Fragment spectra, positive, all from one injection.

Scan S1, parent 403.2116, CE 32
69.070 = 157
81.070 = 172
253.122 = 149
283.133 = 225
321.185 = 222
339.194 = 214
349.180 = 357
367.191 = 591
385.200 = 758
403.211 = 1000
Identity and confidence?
Composition C23H31O6+; not identified further. (p = 0.99). Observed at 11.4 min.
Peaks:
m/z 69.070 C5H9+
m/z 81.070 C6H9+
m/z 253.122 C17H17O2+
m/z 283.133 C18H19O3+
m/z 321.185 C22H25O2+ loss of CH6O4
m/z 349.180 C23H25O3+ loss of 3 H2O
m/z 367.191 C23H27O4+ loss of 2 H2O
m/z 403.211 precursor

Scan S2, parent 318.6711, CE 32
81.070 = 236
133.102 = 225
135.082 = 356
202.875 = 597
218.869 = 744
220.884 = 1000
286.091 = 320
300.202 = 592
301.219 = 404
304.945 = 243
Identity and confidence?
Low-mass fragments fit 81.070 C6H9+. The spectrum may be mixed. Observed at 11.5 min.

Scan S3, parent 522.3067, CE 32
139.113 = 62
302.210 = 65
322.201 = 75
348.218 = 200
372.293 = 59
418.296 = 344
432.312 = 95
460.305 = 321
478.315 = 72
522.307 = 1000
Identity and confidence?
Ranked ion formulas (unconfirmed): C28H44NO8+ 0.81. If right, neutral C28H43NO8, [M+H]+. If C28H44NO8+: fragments: 460.305 C27H42NO5+, 432.312 C26H42NO4+, 418.296 C25H40NO4+, 348.218 C20H30NO4+, 322.201 C18H28NO4+, 139.113 C9H15O+. Observed at 11.5 min.

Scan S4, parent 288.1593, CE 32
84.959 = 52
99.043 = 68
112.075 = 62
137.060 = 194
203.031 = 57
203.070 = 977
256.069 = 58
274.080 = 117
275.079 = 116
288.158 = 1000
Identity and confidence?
Ranked ion formulas (unconfirmed): C17H22NO3+ 0.52. If right, neutral C17H21NO3, [M+H]+. If C17H22NO3+: main product ions: 203.070 C12H11O3+, 137.060 C8H9O2+, 112.075 C6H10NO+, 99.043 C5H7O2+. Observed at 11.5 min.

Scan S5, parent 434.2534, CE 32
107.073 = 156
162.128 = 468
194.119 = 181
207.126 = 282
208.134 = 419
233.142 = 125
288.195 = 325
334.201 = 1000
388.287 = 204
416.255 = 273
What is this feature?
Ion formula probably C24H36NO6+. (p = 0.76) The spectrum may be mixed. Observed at 11.5 min.
Peaks:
m/z 107.073 C7H9N+•
m/z 162.128 C11H16N+
m/z 194.119 C11H16NO2+
m/z 207.126 C12H17NO2+•
m/z 208.134 C12H18NO2+
m/z 233.142 C14H19NO2+•
m/z 334.201 C19H28NO4+

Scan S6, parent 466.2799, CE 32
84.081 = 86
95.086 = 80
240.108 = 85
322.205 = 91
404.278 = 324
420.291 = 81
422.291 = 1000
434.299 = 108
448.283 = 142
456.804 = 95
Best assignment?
Precursor loses CO2 to 422.291. Low-mass fragments fit 84.081 C5H10N+. Observed at 11.6 min.

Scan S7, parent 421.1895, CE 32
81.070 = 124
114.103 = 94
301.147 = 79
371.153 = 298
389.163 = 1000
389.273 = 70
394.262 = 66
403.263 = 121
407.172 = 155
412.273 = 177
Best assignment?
Precursor loses CH4O to 389.163. Low-mass fragments fit 114.103 C5H12N3+, 81.070 C6H9+. The spectrum may be mixed. Observed at 11.6 min.

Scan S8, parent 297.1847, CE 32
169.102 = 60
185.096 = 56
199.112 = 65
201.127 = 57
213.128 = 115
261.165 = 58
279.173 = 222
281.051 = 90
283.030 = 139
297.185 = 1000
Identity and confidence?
Composition C20H25O2+; not identified further. (p = 1.00). Observed at 11.6 min.
Peaks:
m/z 169.102 C13H13+
m/z 185.096 C13H13O+
m/z 199.112 C14H15O+ loss of C6H10O
m/z 201.127 C14H17O+ loss of C6H8O
m/z 213.128 C15H17O+ loss of C5H8O
m/z 297.185 precursor

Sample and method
Species: Homo sapiens
Acquired on: Thermo Q Exactive HF-X Orbitrap
Study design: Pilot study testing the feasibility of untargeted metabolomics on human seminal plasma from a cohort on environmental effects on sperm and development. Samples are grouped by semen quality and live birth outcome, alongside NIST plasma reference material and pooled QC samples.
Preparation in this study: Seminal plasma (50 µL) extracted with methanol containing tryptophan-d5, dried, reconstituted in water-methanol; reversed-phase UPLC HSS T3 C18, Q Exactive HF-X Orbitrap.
Birth outcome: Not-live birth
Clinical group: low semen quality
Material: seminal plasma
Project: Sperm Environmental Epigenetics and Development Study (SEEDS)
